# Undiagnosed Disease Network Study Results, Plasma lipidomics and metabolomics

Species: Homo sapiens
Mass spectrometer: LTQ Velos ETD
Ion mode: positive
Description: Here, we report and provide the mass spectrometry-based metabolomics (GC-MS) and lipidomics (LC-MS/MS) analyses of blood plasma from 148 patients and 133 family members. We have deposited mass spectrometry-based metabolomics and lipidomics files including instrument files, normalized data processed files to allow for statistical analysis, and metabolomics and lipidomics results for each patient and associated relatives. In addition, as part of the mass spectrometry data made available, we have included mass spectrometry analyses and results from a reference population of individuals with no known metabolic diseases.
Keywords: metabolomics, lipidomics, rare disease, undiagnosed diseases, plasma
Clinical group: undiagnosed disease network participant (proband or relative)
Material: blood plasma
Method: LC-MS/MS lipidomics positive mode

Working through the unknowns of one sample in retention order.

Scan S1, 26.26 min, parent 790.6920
{"mz_array": [773.6895,755.6864,601.6332,575.5065,573.5231,547.5016,545.4666,521.4581,519.4742,517.4493,495.4650,493.4603,491.4352,261.2562], "intensity_array": [100.0,27.9,6.8,55.8,50.5,10.9,27.5,13.5,22.9,63.4,53.1,41.4,10.5,4.6], "ion": ["C49H91NO5+•","","","C37H67O4+","C38H69O3+","","","C33H61O4+","","C33H59NO3+•","","C32H61O3+","C31H57NO3+•",""]}
Identity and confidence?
Best ion formula, uncertain: C49H92NO6+. Confidence 0.74.

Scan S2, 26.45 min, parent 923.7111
{"mz_array": [923.7086,670.4895,669.4859,647.5036,645.4865,644.4731,643.4708,641.4491,621.4876,619.4716,599.5050,597.4879,596.4752,595.4706,574.4921,573.4880,351.2301,263.2380,121.1012,109.1011,95.0854,93.0697], "intensity_array": [100.0,2.5,12.9,6.5,4.7,2.7,14.5,1.9,9.6,3.2,2.9,2.2,1.8,11.8,1.7,10.7,5.2,1.7,1.9,1.9,2.6,1.5], "ion": ["C59H96NaO6+ precursor","","","","","","","","","","C39H67O4+","","","","","","C22H32NaO2+","C18H31O+","C9H13+","C8H13+","C7H11+","C7H9+"]}
What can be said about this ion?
Best ion formula, uncertain: C59H96NaO6+.

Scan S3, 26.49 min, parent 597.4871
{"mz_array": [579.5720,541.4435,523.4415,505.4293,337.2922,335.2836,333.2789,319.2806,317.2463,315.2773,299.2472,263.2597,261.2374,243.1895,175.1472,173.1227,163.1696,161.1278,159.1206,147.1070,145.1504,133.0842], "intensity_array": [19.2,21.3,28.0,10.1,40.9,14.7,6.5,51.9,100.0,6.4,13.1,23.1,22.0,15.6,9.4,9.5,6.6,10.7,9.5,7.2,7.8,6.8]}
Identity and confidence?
Best ion formula, uncertain: C39H65O4+. This scan alone may not settle the call.

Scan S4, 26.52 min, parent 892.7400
{"mz_array": [875.8051,857.7444,647.5666,625.5777,623.5665,621.5673,619.5394,597.5435,595.5197,573.5189,571.5358,549.5258,547.5127,311.2432,293.2365], "intensity_array": [51.7,4.0,11.0,3.6,4.2,3.6,8.5,3.8,8.9,11.2,9.4,3.7,100.0,6.6,3.5], "ion": ["","","C44H73NO2+•","","","","","","","","","","C39H65N+•","",""]}
What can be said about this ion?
Best ion formula, uncertain: C57H98NO6+. This scan alone may not settle the call. Confidence 0.71.

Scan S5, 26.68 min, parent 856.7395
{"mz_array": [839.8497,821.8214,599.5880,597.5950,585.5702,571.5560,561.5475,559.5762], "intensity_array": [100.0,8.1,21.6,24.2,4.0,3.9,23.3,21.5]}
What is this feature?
Best ion formula, uncertain: C54H98NO6+. Much of the strong signal is not assigned to this ion.

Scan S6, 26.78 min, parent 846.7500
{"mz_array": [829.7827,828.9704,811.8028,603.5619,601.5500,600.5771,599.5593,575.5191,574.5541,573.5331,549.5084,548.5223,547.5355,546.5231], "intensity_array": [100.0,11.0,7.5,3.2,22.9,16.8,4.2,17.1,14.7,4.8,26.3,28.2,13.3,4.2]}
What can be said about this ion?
Best ion formula, uncertain: C53H98NO6+. What was isolated is the M+2 isotope of that ion.

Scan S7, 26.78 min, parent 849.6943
{"mz_array": [849.6953,623.5015,622.4907,621.4865,600.5087,599.5050,596.4753,595.4711,574.4920,573.4886,570.4588,569.4552,567.4407,548.4764,547.4735,545.4569,303.2299,263.2374,211.2061,123.1171,109.1013,95.0854], "intensity_array": [100.0,0.7,3.1,11.1,2.5,7.9,1.5,5.6,1.2,4.2,5.2,19.8,1.2,4.3,18.4,0.9,1.5,2.0,1.0,1.3,1.3,1.7], "ion": ["C53H94NaO6+ precursor","","","C39H66NaO4+","","C39H67O4+","","","","C37H65O4+","","","","","C35H63O4+","","C18H32NaO2+","C18H31O+","C14H27O+","C9H15+","C8H13+","C7H11+"]}
What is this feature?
Best ion formula, uncertain: C53H94NaO6+.

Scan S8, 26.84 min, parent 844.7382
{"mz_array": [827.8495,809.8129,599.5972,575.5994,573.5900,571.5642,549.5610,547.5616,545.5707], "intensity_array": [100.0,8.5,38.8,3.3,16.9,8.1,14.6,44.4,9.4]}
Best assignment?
Best ion formula, uncertain: C53H98NO6+.

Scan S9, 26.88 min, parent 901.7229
{"mz_array": [901.7277,623.4982,622.4904,621.4869,601.5143,600.5088,599.5052,303.2303,263.2376,123.1171,121.1015,109.1013,95.0855], "intensity_array": [100.0,2.1,15.2,41.4,1.7,11.0,29.1,2.6,3.5,1.5,1.2,1.7,2.5], "ion": ["C57H98NaO6+ precursor","C39H68NaO4+","","","","","C39H67O4+","C18H32NaO2+","C18H31O+","","","C8H13+","C7H11+"]}
Identity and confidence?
Best ion formula, uncertain: C57H98NaO6+.

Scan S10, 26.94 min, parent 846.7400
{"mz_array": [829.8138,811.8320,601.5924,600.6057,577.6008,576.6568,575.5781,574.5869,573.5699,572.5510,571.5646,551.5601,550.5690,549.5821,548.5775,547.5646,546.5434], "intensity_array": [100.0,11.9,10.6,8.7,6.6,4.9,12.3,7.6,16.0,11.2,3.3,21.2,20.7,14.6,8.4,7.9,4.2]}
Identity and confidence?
Best ion formula, uncertain: C53H98NO6+. What was isolated is the M+2 isotope of that ion.

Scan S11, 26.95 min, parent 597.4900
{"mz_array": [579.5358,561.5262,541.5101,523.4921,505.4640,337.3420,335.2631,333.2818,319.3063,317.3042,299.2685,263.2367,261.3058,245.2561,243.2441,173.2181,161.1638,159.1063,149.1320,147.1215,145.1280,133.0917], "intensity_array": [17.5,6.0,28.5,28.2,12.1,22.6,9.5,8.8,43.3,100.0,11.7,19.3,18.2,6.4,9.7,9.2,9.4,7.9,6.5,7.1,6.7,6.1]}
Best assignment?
Best ion formula, uncertain: C39H65O4+. This scan alone may not settle the call.

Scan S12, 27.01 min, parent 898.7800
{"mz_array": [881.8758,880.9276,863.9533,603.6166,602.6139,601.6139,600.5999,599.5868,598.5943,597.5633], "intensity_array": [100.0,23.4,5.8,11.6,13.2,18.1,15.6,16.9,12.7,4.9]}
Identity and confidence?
Best ion formula, uncertain: C57H104NO6+. This scan alone may not settle the call. Much of the strong signal is not assigned to this ion.

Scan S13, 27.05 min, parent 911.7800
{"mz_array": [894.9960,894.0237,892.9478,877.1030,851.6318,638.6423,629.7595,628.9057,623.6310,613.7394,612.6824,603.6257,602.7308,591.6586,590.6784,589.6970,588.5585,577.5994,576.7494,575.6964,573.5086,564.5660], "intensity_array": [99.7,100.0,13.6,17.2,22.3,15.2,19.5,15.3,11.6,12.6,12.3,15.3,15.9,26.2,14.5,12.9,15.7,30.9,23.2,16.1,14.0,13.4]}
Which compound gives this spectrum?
Best ion formula, uncertain: C57H103N2O6+. Another ion of the same compound would help confirm this.

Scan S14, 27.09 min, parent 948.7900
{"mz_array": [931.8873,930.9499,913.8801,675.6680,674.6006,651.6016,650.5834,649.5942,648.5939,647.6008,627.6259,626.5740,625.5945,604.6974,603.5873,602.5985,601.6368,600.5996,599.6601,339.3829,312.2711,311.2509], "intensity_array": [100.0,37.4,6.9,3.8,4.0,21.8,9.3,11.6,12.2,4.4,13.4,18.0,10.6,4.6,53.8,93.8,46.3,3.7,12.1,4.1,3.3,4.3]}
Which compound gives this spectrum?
Best ion formula, uncertain: C61H104NO6+. What was isolated is the M+2 isotope of that ion.

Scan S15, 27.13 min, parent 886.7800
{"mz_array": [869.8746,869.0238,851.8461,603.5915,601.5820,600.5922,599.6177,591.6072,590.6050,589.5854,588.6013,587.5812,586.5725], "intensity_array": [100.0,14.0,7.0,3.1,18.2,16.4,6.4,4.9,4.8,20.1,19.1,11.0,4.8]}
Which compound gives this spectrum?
Best ion formula, uncertain: C56H104NO6+. This scan alone may not settle the call. Much of the strong signal is not assigned to this ion.

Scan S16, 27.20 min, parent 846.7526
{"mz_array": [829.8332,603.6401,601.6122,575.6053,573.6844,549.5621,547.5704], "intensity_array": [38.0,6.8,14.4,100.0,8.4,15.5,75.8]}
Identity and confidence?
Composition C53H100NO6+; not identified further. This scan alone may not settle the call.

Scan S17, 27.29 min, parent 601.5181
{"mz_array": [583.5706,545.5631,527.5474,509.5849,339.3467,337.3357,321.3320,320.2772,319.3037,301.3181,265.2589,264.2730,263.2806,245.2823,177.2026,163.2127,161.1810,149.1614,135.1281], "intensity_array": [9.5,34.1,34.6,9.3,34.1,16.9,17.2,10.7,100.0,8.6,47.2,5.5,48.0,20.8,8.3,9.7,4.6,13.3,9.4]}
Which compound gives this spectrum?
Best ion formula, uncertain: C39H69O4+. This scan alone may not settle the call.

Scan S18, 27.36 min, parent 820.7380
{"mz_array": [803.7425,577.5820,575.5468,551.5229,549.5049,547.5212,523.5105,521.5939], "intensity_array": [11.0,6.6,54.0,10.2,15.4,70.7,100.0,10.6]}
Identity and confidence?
Composition C51H98NO6+; not identified further. This scan alone may not settle the call.

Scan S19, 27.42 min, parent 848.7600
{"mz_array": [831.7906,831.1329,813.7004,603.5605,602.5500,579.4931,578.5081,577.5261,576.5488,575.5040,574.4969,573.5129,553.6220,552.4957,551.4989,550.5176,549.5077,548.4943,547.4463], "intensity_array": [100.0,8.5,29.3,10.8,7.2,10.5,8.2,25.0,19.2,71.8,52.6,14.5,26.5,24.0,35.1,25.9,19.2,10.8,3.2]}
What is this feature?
Composition C53H100NO6+; not identified further. What was isolated is the M+2 isotope of that ion.

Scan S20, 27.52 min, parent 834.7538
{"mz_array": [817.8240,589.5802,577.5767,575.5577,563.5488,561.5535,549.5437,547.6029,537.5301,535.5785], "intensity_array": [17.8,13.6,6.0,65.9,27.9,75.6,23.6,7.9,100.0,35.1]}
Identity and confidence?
Composition C52H100NO6+; not identified further. This scan alone may not settle the call.

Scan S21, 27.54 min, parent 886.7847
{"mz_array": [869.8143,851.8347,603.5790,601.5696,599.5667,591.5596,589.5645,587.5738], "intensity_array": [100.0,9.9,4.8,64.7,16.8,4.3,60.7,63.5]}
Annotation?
Best ion formula, uncertain: C56H104NO6+. This scan alone may not settle the call.

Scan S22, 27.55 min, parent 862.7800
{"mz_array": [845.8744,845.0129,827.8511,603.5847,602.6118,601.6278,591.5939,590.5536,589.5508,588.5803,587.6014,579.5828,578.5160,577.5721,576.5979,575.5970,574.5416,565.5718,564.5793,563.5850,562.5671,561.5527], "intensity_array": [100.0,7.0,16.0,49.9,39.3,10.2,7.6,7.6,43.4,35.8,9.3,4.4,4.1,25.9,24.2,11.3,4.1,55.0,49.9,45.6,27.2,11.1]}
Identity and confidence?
Best ion formula, uncertain: C54H102NO6+. What was isolated is the M+2 isotope of that ion.
